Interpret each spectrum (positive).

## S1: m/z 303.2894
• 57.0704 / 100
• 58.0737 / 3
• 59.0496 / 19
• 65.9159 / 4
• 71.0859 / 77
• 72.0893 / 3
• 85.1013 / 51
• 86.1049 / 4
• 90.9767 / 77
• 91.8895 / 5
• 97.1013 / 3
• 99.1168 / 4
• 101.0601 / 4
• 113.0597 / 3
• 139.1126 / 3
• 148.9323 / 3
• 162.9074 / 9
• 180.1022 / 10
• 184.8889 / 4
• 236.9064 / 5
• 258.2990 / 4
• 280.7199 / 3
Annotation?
[M+H]+ of C18H38O3; a weak lead is 1-(1-dodecoxypropan-2-yloxy)propan-2-ol, CCCCCCCCCCCCOCC(C)OCC(C)O or something close to it. Class: Organooxygen compounds. Estimated probability 0.53. Eluted at 6.8 min.
Peak assignments: 57.0704: C4H9+ | 59.0496: C3H7O+ | 71.0859: C5H11+ | 85.1013: C6H13+ | 101.0601: C5H9O2+
Chance of each structure for C18H38O3 [M+H]+: 1-(1-dodecoxypropan-2-yloxy)propan-2-ol, CCCCCCCCCCCCOCC(C)OCC(C)O (53%) | 2-(2-dodecoxypropoxy)propan-1-ol, CCCCCCCCCCCCOC(C)COC(C)CO (8%) | 2-(2-tetradecoxyethoxy)ethanol, CCCCCCCCCCCCCCOCCOCCO (3%) | not listed (36%)

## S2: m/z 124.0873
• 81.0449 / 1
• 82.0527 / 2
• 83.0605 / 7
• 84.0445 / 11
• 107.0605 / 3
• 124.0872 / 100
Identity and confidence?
Best ion formula, uncertain: C6H10N3+. Estimated probability 0.71. Eluted at 6.7 min.
Peak assignments: 81.0449: C4H5N2+ (C2H5N lost) | 83.0605: C4H7N2+ (C2H3N lost) | 107.0605: C6H7N2+ (NH3 lost) | 124.0872: C6H10N3+ (precursor)

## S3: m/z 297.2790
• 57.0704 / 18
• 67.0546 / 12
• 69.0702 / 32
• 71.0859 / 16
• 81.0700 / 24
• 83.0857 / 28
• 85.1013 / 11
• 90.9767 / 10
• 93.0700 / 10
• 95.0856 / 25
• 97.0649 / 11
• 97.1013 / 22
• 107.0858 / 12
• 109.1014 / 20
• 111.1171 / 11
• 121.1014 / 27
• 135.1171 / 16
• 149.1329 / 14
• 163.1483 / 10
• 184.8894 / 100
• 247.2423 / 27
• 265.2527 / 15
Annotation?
Composition C19H37O2+; not identified further. Class: Fatty Acyls. Estimated probability 0.99. Eluted at 6.7 min.
Peak assignments: 57.0704: C4H9+ | 67.0546: C5H7+ | 69.0702: C5H9+ | 71.0859: C5H11+ | 81.0700: C6H9+ | 83.0857: C6H11+ | 85.1013: C6H13+ | 93.0700: C7H9+ | 95.0856: C7H11+ | 97.0649: C6H9O+ | 97.1013: C7H13+ | 107.0858: C8H11+ | 109.1014: C8H13+ | 111.1171: C8H15+ | 121.1014: C9H13+ | 135.1171: C10H15+ | 149.1329: C11H17+ | 163.1483: C12H19+ | 247.2423: C18H31+ (CH6O2 lost) | 265.2527: C18H33O+ (CH4O lost)

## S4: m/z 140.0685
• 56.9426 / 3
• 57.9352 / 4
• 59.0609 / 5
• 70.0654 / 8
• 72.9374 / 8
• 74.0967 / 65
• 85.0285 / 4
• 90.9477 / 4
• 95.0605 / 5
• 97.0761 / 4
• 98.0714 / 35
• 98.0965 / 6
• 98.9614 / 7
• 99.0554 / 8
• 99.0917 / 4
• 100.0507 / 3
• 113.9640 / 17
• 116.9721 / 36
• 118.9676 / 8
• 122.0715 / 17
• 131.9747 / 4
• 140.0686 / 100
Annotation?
By mass alone: 99.0554 C4H7N2O+, 98.0714 C4H8N3+, 95.0605 C5H7N2+, 70.0654 C4H8N+, 59.0609 C2H7N2+. Eluted at 6.8 min.

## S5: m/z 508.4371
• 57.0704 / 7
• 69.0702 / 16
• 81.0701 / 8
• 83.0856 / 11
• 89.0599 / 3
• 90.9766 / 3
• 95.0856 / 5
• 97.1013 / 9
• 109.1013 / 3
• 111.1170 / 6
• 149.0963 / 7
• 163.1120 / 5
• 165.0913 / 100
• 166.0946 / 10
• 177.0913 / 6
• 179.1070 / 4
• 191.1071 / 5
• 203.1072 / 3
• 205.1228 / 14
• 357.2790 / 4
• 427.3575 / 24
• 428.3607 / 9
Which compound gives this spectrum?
Ion C31H58NO4+, likely [M+NH4]+ of C31H54O4; structure open. Class: Prenol lipids. Estimated probability 0.84. Eluted at 6.8 min.
Peak assignments: 57.0704: C4H9+ | 69.0702: C5H9+ | 81.0701: C6H9+ | 83.0856: C6H11+ | 95.0856: C7H11+ | 97.1013: C7H13+ | 111.1170: C8H15+ | 149.0963: C10H13O+ | 163.1120: C11H15O+ | 165.0913: C10H13O2+ | 177.0913: C11H13O2+ | 191.1071: C12H15O2+ | 205.1228: C13H17O2+ | 427.3575: C29H47O2+ (C2H11NO2 lost)

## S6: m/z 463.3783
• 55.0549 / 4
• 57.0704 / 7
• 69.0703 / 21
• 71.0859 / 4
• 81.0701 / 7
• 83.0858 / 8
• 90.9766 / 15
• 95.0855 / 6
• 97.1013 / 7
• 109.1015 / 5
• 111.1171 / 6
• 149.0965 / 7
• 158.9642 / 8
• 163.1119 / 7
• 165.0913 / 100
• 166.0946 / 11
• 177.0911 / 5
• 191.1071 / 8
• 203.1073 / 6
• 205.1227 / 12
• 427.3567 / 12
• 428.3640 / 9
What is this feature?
[M+H]+ of C29H50O4; a weak lead is Cc1c(C)c2c(c(C)c1O)CCC(C)(CCCC(C)CCCC(C)(O)CCCC(C)(C)O)O2 or something close to it. Class: Prenol lipids. Estimated probability 0.53. Eluted at 6.8 min.
Peak assignments: 57.0704: C4H9+ | 69.0703: C5H9+ | 81.0701: C6H9+ | 83.0858: C6H11+ | 95.0855: C7H11+ | 97.1013: C7H13+ | 109.1015: C8H13+ | 111.1171: C8H15+ | 149.0965: C10H13O+ | 163.1119: C11H15O+ | 165.0913: C10H13O2+ | 177.0911: C11H13O2+ | 191.1071: C12H15O2+ | 203.1073: C13H15O2+ | 205.1227: C13H17O2+ | 427.3567: C29H47O2+ (2 H2O lost)
Chance of each structure for C29H50O4 [M+H]+: Cc1c(C)c2c(c(C)c1O)CCC(C)(CCCC(C)CCCC(C)(O)CCCC(C)(C)O)O2 (39%) | Cc1c(C)c2c(c(C)c1O)CCC(C)(CCCC(C)CC(O)CC(C)CCCC(C)(C)O)O2 (6%) | not listed (55%)

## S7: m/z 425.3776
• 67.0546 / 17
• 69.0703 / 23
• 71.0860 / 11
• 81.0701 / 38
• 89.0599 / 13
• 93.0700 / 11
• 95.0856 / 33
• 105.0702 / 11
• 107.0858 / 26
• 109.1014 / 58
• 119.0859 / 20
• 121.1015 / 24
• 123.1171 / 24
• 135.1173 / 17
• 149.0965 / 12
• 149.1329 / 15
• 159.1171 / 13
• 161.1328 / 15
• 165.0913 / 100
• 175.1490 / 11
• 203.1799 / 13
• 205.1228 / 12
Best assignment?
Composition C30H49O+; not identified further. Estimated probability 1.00. Eluted at 6.7 min.
Peak assignments: 67.0546: C5H7+ | 69.0703: C5H9+ | 71.0860: C5H11+ | 81.0701: C6H9+ | 93.0700: C7H9+ | 95.0856: C7H11+ | 105.0702: C8H9+ | 107.0858: C8H11+ | 109.1014: C8H13+ | 119.0859: C9H11+ | 121.1015: C9H13+ | 123.1171: C9H15+ | 135.1173: C10H15+ | 149.0965: C10H13O+ | 149.1329: C11H17+ | 159.1171: C12H15+ | 161.1328: C12H17+ | 175.1490: C13H19+ | 203.1799: C15H23+

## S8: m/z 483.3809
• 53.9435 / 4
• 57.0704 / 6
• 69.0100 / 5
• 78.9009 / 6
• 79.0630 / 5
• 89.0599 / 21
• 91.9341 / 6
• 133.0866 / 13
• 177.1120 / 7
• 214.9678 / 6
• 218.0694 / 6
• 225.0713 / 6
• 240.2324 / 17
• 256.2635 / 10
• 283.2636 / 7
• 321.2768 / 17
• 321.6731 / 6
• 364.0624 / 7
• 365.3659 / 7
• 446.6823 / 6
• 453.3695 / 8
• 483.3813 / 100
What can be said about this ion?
Neutral losses: CH2O to 453.3695. By mass alone: 133.0866 C6H13O3+, 89.0599 C4H9O2+, 57.0704 C4H9+. Often a marker: 133.0866 (polyethylene glycol unit), 89.0599 (polyethylene glycol unit); isomers are possible. Eluted at 6.7 min.

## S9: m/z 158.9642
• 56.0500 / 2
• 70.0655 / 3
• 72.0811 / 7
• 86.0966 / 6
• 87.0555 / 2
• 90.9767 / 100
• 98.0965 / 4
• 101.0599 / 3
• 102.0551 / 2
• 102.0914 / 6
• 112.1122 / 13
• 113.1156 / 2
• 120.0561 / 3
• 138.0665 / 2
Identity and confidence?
Unknown. Eluted at 6.9 min.

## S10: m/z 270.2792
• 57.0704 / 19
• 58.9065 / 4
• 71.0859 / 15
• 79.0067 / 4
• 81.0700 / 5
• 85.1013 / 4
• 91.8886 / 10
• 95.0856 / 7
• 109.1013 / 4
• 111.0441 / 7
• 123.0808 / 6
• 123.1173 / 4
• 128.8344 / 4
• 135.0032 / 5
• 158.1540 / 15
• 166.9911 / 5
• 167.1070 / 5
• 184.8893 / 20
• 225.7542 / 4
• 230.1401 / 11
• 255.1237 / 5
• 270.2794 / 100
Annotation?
Ion C17H36NO+, likely [M+H]+ of C17H35NO; structure open. Eluted at 6.7 min.

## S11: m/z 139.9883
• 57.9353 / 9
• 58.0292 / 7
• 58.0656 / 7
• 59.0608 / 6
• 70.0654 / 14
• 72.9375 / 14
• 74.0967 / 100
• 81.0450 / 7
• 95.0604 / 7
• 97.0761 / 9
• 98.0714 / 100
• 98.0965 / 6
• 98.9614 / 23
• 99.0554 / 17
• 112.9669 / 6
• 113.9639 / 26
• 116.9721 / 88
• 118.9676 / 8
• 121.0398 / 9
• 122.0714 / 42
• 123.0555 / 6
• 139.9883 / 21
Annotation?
Not annotated. Eluted at 6.8 min.

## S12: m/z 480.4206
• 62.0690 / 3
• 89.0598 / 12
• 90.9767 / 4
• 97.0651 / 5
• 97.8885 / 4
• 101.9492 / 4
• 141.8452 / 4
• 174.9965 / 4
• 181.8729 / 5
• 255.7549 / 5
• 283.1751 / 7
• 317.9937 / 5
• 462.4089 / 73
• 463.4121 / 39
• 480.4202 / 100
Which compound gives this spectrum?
By mass alone: 97.0651 C6H9O+, 89.0598 C4H9O2+. Often a marker: 89.0598 (polyethylene glycol unit); isomers are possible. Eluted at 6.8 min.

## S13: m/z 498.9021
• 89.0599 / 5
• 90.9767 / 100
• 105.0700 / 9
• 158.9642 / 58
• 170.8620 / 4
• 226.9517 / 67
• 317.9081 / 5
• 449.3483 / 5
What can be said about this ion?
Reads as salt cluster ion (C7H3O10F6Na6+). Estimated probability 0.96. Eluted at 6.9 min.

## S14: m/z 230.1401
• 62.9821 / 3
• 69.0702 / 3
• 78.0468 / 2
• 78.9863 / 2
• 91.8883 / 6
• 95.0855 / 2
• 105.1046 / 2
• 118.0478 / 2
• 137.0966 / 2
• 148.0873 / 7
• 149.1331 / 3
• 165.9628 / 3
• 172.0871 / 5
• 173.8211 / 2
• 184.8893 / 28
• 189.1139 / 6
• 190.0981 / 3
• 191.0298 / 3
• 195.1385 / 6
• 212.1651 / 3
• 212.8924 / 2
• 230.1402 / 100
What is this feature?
Best ion formula, uncertain: C12H16N5+. This spectrum alone may not be enough to confirm it. Eluted at 6.7 min.

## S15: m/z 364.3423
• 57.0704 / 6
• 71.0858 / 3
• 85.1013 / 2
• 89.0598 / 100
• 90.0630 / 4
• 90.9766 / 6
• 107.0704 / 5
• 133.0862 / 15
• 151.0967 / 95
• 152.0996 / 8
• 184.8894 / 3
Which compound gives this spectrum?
[M+NH4]+ of C20H42O4; a weak lead is 2-[2-(2-tetradecoxyethoxy)ethoxy]ethanol, CCCCCCCCCCCCCCOCCOCCOCCO or something close to it. Class: Organooxygen compounds. Estimated probability 0.59. Eluted at 6.6 min.
Peak assignments: 57.0704: C4H9+ | 107.0704: C4H11O3+ | 151.0967: C6H15O4+
Chance of each structure for C20H42O4 [M+NH4]+: 2-[2-(2-tetradecoxyethoxy)ethoxy]ethanol, CCCCCCCCCCCCCCOCCOCCOCCO (59%) | not listed (41%)

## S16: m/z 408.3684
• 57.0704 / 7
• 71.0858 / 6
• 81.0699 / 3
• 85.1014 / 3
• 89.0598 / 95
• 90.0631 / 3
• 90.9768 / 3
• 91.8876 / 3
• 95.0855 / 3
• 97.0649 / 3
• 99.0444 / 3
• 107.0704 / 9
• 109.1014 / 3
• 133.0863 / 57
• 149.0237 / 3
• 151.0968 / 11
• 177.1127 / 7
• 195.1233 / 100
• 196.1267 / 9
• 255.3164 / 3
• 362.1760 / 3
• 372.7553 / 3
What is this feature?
[M+NH4]+ of C22H46O5; a weak lead is 2-[2-[2-(2-tetradecoxyethoxy)ethoxy]ethoxy]ethanol, CCCCCCCCCCCCCCOCCOCCOCCOCCO or something close to it. Estimated probability 0.62. Eluted at 6.6 min.
Peak assignments: 57.0704: C4H9+ | 71.0858: C5H11+ | 107.0704: C4H11O3+ | 151.0968: C6H15O4+ | 195.1233: C8H19O5+
Chance of each structure for C22H46O5 [M+NH4]+: 2-[2-[2-(2-tetradecoxyethoxy)ethoxy]ethoxy]ethanol, CCCCCCCCCCCCCCOCCOCCOCCOCCO (62%) | not listed (38%)

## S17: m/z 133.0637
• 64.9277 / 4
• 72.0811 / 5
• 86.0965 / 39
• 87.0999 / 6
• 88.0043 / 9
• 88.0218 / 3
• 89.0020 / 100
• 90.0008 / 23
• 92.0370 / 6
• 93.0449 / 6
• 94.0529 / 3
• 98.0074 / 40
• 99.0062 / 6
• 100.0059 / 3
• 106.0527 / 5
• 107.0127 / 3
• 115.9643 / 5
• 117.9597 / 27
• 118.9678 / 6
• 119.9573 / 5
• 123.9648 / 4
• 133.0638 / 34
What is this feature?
By mass alone: 93.0449 C5H5N2+, 86.0965 C5H12N+, 72.0811 C4H10N+. Often a marker: 86.0965 (leucine or isoleucine immonium); isomers are possible. Eluted at 6.8 min.

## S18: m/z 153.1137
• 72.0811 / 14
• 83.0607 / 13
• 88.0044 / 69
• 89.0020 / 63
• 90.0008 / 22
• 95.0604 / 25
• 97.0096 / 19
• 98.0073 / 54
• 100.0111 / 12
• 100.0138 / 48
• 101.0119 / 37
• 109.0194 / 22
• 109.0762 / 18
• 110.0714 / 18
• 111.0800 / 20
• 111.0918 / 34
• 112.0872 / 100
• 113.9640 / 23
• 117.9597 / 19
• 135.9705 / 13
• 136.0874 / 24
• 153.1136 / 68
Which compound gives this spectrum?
Composition C7H13N4+; not identified further. This scan alone may not settle the call. Eluted at 6.8 min.

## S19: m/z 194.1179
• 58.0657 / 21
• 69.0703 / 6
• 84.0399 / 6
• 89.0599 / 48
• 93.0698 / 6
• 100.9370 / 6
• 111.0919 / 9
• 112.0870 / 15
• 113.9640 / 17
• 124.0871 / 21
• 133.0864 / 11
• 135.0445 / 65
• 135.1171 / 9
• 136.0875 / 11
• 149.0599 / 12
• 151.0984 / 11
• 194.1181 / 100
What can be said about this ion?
Best ion formula, uncertain: C11H16NO2+. Estimated probability 0.85. Eluted at 6.8 min.
Peak assignments: 58.0657: C3H8N+ | 69.0703: C5H9+ | 93.0698: C7H9+ | 135.0445: C8H7O2+ (C3H9N lost) | 135.1171: C10H15+ (CHNO2 lost) | 149.0599: C9H9O2+ (C2H7N lost) | 151.0984: C9H13NO+• | 194.1181: C11H16NO2+ (precursor)
Chance of each structure for C11H16NO2 [M]+: (4-carboxyphenyl)methyl-trimethylazanium, C[N+](C)(C)Cc1ccc(C(=O)O)cc1 (26%) | (3-carboxyphenyl)methyl-trimethylazanium, C[N+](C)(C)Cc1cccc(C(=O)O)c1 (9%) | not listed (65%)

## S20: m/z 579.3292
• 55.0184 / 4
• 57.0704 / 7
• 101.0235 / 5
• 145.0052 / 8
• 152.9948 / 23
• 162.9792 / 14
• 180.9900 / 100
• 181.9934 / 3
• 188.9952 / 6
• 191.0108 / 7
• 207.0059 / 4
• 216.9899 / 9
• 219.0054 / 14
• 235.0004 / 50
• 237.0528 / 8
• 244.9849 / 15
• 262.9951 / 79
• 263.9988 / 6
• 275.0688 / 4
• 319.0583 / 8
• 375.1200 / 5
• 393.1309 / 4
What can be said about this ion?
Ion C28H52O10P+, likely [M+H]+ of C28H51O10P; structure open. Estimated probability 0.86. Eluted at 6.7 min.
Peak assignments: 55.0184: C3H3O+ | 57.0704: C4H9+ | 101.0235: C4H5O3+ | 145.0052: C5H6O3P+ | 152.9948: C3H6O5P+ | 162.9792: C4H4O5P+ | 180.9900: C4H6O6P+ | 188.9952: C6H6O5P+ | 191.0108: C6H8O5P+ | 207.0059: C6H8O6P+ | 216.9899: C7H6O6P+ | 219.0054: C7H8O6P+ | 235.0004: C7H8O7P+ | 237.0528: C8H14O6P+ | 244.9849: C8H6O7P+ | 262.9951: C8H8O8P+
Chance of each structure for C28H51O10P [M+H]+: CCCCOC(=O)CC(C(=O)OCCCC)P(=O)(OCCCC)C(CC(=O)OCCCC)C(=O)OCCCC (in silico) (18%) | not listed (82%)

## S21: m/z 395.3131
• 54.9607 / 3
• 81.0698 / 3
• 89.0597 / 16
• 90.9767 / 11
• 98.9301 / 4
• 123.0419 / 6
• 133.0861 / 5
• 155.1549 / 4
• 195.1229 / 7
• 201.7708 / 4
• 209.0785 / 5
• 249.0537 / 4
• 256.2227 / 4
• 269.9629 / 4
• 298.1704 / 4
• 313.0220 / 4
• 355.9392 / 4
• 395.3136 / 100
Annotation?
Best ion formula, uncertain: C22H44NaO4+. Eluted at 6.8 min.

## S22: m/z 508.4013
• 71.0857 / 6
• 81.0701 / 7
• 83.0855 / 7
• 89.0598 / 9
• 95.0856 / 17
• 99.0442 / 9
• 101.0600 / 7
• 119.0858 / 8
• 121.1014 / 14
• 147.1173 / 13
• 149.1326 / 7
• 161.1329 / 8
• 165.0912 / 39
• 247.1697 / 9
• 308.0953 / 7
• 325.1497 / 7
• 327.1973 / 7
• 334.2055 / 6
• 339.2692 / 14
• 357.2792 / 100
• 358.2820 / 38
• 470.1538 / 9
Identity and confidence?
Best ion formula, uncertain: C30H54NO5+. This scan alone may not settle the call. Some main peaks are unassigned, so the spectrum may be mixed. Eluted at 6.7 min.
